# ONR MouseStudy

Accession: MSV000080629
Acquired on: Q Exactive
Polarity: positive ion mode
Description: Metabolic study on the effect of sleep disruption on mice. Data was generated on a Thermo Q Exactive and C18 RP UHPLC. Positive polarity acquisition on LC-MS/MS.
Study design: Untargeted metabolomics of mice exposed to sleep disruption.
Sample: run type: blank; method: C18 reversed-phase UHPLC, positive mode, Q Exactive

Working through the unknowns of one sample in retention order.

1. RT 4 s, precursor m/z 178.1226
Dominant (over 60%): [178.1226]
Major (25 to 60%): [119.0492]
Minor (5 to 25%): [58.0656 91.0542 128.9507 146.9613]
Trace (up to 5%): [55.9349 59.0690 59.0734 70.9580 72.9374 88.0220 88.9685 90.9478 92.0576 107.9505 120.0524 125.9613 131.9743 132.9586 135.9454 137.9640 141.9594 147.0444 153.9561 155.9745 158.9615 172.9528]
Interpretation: Tentatively trimethyl(phenacyl)azanium, C[N+](C)(C)CC(=O)c1ccccc1 or a related isomer (C11H16NO, [M]+).
Possible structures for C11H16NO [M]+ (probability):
- trimethyl(phenacyl)azanium, C[N+](C)(C)CC(=O)c1ccccc1 0.44
- none of these 0.56
Peak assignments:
- 58.0656: C3H8N+ (loss of C8H8O)
- 91.0542: C7H7+ (loss of C4H9NO)
- 119.0492: C8H7O+ (loss of C3H9N)
- 178.1226: precursor

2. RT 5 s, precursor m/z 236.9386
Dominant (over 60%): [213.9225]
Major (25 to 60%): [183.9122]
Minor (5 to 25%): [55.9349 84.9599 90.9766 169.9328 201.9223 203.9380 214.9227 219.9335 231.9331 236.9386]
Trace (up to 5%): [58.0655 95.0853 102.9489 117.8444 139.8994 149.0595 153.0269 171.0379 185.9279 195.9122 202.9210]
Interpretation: Reads as inorganic or metal-containing ion.

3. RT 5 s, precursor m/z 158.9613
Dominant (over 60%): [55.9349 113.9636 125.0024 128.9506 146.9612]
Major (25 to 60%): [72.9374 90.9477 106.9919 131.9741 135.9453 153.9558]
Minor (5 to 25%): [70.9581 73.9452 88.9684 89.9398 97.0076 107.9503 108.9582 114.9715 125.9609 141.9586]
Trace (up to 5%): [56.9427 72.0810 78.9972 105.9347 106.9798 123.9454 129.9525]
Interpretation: Reads as inorganic or metal-containing ion.

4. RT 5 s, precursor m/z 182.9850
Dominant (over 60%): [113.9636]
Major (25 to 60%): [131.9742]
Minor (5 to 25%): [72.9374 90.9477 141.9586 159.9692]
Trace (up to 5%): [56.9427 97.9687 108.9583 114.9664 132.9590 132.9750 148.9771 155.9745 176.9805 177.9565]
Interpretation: Reads as inorganic or metal-containing ion.

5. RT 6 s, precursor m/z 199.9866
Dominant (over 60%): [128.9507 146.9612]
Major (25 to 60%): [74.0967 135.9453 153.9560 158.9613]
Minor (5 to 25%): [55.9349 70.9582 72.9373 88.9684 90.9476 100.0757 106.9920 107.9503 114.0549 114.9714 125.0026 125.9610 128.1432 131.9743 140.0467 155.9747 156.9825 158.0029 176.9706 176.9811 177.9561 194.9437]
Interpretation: Reads as inorganic or metal-containing ion.

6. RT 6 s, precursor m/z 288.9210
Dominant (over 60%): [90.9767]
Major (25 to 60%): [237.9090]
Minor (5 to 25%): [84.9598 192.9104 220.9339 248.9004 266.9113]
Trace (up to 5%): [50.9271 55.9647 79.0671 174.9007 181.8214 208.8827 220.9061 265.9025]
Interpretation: Reads as inorganic or metal-containing ion.

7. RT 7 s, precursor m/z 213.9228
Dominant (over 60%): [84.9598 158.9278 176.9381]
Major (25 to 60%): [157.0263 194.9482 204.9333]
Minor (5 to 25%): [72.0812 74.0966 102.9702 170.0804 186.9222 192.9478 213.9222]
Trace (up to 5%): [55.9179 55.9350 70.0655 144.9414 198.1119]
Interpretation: Reads as inorganic or metal-containing ion.

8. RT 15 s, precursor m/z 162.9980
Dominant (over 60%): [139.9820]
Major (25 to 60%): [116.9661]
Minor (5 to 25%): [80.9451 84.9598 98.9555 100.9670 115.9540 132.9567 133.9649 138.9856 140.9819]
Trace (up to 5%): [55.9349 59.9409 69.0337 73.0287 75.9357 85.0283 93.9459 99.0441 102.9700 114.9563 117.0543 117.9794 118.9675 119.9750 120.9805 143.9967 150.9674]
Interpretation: Reads as inorganic or metal-containing ion. A better scan would help confirm this.

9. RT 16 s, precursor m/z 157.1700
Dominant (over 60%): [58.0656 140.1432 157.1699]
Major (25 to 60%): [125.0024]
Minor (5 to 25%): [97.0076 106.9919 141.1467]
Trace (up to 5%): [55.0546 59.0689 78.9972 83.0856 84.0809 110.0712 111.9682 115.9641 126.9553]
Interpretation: Tentatively 4-Amino-2,2,6,6-tetramethylpyridine, CC1(C)CC(N)CC(C)(C)N1 or a related isomer (C9H20N2, [M+H]+).
Possible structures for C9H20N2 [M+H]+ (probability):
- 4-Amino-2,2,6,6-tetramethylpyridine, CC1(C)CC(N)CC(C)(C)N1 0.49
- none of these 0.51
Peak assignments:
- 58.0656: C3H8N+ (loss of C6H13N)
- 140.1432: C9H18N+ (loss of NH3)
- 157.1699: precursor

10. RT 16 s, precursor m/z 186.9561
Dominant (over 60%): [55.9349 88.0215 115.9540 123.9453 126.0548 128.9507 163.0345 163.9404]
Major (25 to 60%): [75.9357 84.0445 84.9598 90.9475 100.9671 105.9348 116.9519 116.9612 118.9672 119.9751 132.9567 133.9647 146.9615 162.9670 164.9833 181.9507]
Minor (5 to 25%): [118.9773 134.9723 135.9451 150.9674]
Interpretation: Reads as inorganic or metal-containing ion.

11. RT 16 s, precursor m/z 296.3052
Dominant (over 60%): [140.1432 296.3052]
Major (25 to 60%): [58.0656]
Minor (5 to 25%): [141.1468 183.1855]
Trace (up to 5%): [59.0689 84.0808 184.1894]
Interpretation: Best ion formula, uncertain: C18H38N3+.
Peak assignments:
- 58.0656: C3H8N+
- 140.1432: C9H18N+ (loss of C9H20N2)
- 183.1855: C11H23N2+ (loss of C7H15N)
- 296.3052: precursor

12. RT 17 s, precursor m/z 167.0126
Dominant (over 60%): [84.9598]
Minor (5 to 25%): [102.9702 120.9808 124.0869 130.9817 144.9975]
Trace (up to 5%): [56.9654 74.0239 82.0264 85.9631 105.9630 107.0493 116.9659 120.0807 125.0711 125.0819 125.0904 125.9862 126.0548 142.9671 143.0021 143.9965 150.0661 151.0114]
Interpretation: Likely calcium adduct ion: CaC5H7N2O2+.

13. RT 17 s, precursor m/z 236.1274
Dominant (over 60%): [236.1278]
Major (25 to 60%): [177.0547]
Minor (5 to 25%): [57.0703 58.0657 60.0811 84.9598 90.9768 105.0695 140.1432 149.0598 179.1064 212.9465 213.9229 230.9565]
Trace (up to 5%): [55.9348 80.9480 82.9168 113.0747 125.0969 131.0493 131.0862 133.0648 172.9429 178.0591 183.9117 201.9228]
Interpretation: Best ion formula, uncertain: C13H18NO3+.
Peak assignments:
- 57.0703: C4H9+ (loss of C9H9NO3)
- 58.0657: C3H8N+ (loss of C10H10O3)
- 60.0811: C3H10N+ (loss of C10H8O3)
- 105.0695: C8H9+ (loss of C5H9NO3)
- 125.0969: C8H13O+ (loss of C5H5NO2)
- 131.0493: C9H7O+ (loss of C4H11NO2)
- 131.0862: C10H11+ (loss of C3H7NO3)
- 133.0648: C9H9O+ (loss of C4H9NO2)
- 149.0598: C9H9O2+ (loss of C4H9NO)
- 177.0547: C10H9O3+ (loss of C3H9N)
- 179.1064: C11H15O2+ (loss of C2H3NO)
- 236.1278: precursor

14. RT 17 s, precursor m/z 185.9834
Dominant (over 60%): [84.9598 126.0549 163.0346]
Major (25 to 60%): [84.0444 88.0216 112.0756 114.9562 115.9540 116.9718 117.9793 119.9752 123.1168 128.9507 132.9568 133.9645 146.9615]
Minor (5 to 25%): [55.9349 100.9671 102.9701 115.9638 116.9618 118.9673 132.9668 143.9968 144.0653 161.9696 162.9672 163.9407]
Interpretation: Reads as inorganic or metal-containing ion.

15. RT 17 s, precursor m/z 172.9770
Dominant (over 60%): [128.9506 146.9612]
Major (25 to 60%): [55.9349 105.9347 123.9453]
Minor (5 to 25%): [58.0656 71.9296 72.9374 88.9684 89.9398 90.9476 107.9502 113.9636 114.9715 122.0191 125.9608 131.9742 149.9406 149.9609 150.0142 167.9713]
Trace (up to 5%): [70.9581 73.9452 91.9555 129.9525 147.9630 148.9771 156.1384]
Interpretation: Reads as inorganic or metal-containing ion.

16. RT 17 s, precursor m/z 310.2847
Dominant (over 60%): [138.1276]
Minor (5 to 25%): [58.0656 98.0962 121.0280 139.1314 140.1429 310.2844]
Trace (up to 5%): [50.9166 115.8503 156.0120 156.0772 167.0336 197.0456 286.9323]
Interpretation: Candidate ion formulas, none certain: C18H36N3O+, score 0.66. If right, neutral C18H35N3O, [M+H]+. If C18H36N3O+: fragment formulas: 140.1429 C9H18N+, 138.1276 C9H16N+, 98.0962 C6H12N+, 58.0656 C3H8N+.

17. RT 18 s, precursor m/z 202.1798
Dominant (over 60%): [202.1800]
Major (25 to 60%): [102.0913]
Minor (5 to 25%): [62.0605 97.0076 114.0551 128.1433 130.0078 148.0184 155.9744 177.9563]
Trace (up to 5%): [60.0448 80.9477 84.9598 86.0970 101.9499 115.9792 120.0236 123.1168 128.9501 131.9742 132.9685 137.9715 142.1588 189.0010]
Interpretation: Tentatively 4-Hydroxy-1-(2-hydroxyethyl)-2,2,6,6-tetramethylpiperidine, CC1(C)CC(O)CC(C)(C)N1CCO (C11H23NO2, [M+H]+).
Possible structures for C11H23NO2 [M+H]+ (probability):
- 4-Hydroxy-1-(2-hydroxyethyl)-2,2,6,6-tetramethylpiperidine, CC1(C)CC(O)CC(C)(C)N1CCO 0.54
- 1-(2-hydroxyethyl)-2,2,5,5-tetramethylpiperidin-4-ol, CC1(C)CN(CCO)C(C)(C)CC1O 0.07
- 1-hydroxy-2,2,6-trimethyl-6-propylpiperidin-4-ol, CCCC1(C)CC(O)CC(C)(C)N1O 0.07
- 2,2-diethyl-1-hydroxy-6,6-dimethylpiperidin-4-ol, CCC1(CC)CC(O)CC(C)(C)N1O 0.04
- none of these 0.28
Peak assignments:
- 60.0448: C2H6NO+ (loss of C9H18O)
- 62.0605: C2H8NO+ (loss of C9H16O)
- 102.0913: C5H12NO+ (loss of C6H12O)
- 123.1168: C9H15+ (loss of C2H9NO2)
- 128.1433: C8H18N+ (loss of C3H6O2)
- 142.1588: C9H20N+ (loss of C2H4O2)
- 202.1800: precursor

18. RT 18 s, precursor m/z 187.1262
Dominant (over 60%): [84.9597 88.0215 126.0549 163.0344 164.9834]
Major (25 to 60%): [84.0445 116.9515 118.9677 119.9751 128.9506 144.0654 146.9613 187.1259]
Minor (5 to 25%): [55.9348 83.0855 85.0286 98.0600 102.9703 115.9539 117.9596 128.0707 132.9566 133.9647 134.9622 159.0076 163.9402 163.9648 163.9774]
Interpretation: Best ion formula, uncertain: C9H19N2S+. The call may need more than this one scan. Much of the strong signal is not assigned to this ion.

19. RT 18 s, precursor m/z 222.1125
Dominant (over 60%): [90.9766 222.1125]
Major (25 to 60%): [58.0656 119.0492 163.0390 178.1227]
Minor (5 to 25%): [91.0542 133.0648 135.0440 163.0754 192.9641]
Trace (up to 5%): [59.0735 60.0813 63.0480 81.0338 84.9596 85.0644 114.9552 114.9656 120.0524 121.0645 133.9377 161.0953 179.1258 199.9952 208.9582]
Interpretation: Ion formula C12H16NO3+; adduct and structure open.
Possible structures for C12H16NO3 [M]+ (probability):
- C[N+](C)(C)CC(=O)c1ccc(C(=O)O)cc1 (in silico) 0.09
- C[N+](C)(C)C(C(=O)O)C(=O)c1ccccc1 (in silico) 0.07
- none of these 0.84
Peak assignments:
- 58.0656: C3H8N+ (loss of C9H8O3)
- 60.0813: C3H10N+ (loss of C9H6O3)
- 91.0542: C7H7+ (loss of C5H9NO3)
- 119.0492: C8H7O+ (loss of C4H9NO2)
- 133.0648: C9H9O+ (loss of C3H7NO2)
- 135.0440: C8H7O2+ (loss of C4H9NO)
- 163.0390: C9H7O3+ (loss of C3H9N)
- 163.0754: C10H11O2+ (loss of C2H5NO)
- 178.1227: C11H16NO+ (loss of CO2)
- 222.1125: precursor
